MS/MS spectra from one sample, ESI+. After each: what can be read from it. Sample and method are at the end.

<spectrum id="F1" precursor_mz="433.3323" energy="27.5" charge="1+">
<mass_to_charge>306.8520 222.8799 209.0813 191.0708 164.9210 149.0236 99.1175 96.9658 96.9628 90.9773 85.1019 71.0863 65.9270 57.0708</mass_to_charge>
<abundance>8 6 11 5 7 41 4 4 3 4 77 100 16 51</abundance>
<ion>"" "" "C11H13O4+" "C11H11O3+" "" "C8H5O3+" "" "" "" "" "C6H13+" "C5H11+" "" "C4H9+"</ion>
</spectrum>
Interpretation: C27H45O4+; most likely C27H44O4 as [M+H]+. No structure assigned. tR 415 s.
Possible structures for C27H44O4 [M+H]+ (probability): 0.14 CC(C)CCCCCCCOC(=O)c1ccccc1C(=O)OCCCCCCC(C)C; 0.09 2-O-decyl 1-O-nonyl benzene-1,2-dicarboxylate, CCCCCCCCCCOC(=O)c1ccccc1C(=O)OCCCCCCCCC; 0.77 something else

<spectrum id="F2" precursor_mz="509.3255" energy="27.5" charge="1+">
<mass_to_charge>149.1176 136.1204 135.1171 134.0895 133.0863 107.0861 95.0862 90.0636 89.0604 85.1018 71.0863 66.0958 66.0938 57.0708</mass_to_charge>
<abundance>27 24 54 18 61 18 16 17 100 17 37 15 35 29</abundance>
<ion>"C7H17O3+" "" "C10H15+" "" "" "C8H11+" "C7H11+" "" "" "C6H13+" "C5H11+" "" "" "C4H9+"</ion>
</spectrum>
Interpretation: Best ion formula, uncertain: C27H50KO6+. tR 412 s.

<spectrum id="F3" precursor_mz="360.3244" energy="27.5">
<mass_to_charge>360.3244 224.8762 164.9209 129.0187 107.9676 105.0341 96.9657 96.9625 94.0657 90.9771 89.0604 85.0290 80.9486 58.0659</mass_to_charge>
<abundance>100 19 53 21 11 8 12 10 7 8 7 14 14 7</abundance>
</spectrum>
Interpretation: Composition C22H43NNaO+; not identified further. This ion alone may not settle the call. tR 415 s.

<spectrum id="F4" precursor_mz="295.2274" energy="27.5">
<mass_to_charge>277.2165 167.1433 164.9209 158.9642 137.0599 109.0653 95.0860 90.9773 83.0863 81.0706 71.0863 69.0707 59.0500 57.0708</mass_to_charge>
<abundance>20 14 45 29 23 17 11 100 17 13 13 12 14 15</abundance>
<ion>"C18H29O2+" "C11H19O+" "" "" "C8H9O2+" "C7H9O+" "C7H11+" "" "C6H11+" "C6H9+" "C5H11+" "C5H9+" "C3H7O+" "C4H9+"</ion>
</spectrum>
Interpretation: Composition C18H31O3+; not identified further. tR 416 s.

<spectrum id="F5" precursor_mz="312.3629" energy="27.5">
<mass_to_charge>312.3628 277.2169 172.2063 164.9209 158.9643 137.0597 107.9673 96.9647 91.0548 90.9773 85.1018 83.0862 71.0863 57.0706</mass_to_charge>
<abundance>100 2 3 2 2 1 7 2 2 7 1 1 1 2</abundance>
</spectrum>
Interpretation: Best ion formula, uncertain: C21H46N+. This spectrum alone may not be enough to confirm it. The spectrum may be mixed. tR 416 s.

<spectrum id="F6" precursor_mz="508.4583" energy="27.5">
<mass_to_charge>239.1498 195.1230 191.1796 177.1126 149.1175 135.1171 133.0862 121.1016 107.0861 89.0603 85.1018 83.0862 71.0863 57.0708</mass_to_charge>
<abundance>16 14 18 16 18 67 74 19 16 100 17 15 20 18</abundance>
<ion>"C10H23O6+" "C8H19O5+" "C14H23+" "" "C7H17O3+" "C10H15+" "" "C9H13+" "C8H11+" "" "C6H13+" "C6H11+" "C5H11+" "C4H9+"</ion>
</spectrum>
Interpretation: Best ion formula, uncertain: C28H62NO6+. This spectrum alone may not be enough to confirm it. The spectrum may be mixed. tR 416 s.
Possible structures for C28H58O6 [M+NH4]+ (probability): 0.32 2-[2-[2-[2-(2-octadecoxyethoxy)ethoxy]ethoxy]ethoxy]ethanol, CCCCCCCCCCCCCCCCCCOCCOCCOCCOCCOCCO; 0.68 something else

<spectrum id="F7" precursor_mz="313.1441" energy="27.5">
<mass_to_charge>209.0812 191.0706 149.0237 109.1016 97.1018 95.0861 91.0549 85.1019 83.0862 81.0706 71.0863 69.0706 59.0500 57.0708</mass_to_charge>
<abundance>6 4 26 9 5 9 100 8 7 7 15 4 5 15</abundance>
<ion>"C11H13O4+" "C11H11O3+" "C8H5O3+" "C8H13+" "C7H13+" "C7H11+" "C7H7+" "C6H13+" "C6H11+" "C6H9+" "C5H11+" "C5H9+" "C3H7O+" "C4H9+"</ion>
</spectrum>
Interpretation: Likely Benzyl butyl phthalate, CCCCOC(=O)c1ccccc1C(=O)OCc1ccccc1 or a close isomer (C19H20O4, [M+H]+). The spectrum may be mixed. tR 411 s.
Possible structures for C19H20O4 [M+H]+ (probability): 0.18 Benzyl butyl phthalate, CCCCOC(=O)c1ccccc1C(=O)OCc1ccccc1; 0.82 something else

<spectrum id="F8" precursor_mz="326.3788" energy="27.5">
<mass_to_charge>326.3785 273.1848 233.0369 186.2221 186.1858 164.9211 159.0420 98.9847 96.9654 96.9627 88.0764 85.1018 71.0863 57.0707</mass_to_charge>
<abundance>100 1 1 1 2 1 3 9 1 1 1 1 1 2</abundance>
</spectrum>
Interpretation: Best ion formula, uncertain: C22H48N+. tR 413 s.

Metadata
Organism: Homo sapiens
Instrument: Thermo Q Exactive Orbitrap
Sample metadata: material: adipose tissue; extract: acetonitrile phase (polar lipids); clinical group: healthy; sample source: Abdominal WAT; extraction phase: ACN; chromatography: Reversed phase; Thermo Accucore C18 (150 x 2.1mm,2.6um)
Dataset: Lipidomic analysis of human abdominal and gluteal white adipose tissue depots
